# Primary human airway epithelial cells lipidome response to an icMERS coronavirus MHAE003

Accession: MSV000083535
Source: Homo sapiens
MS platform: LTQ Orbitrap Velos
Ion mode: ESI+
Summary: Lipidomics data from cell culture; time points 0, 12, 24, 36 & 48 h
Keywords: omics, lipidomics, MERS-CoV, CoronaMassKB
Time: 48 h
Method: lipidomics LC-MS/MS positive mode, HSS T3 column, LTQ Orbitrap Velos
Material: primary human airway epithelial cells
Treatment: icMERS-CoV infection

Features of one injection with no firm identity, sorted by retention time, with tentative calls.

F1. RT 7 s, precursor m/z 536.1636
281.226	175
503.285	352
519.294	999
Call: Best ion formula, uncertain: C26H26F4N3O3S+. A better scan would help confirm this. Much of the strong signal is not assigned to this ion.

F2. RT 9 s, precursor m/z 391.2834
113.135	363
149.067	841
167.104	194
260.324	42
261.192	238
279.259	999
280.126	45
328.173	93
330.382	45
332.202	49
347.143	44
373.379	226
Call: Best ion formula, uncertain: C24H39O4+. A better scan would help confirm this. Much of the strong signal is not assigned to this ion.

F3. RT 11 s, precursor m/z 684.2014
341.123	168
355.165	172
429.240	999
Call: Reads as siloxane background ion. A better scan would help confirm this.
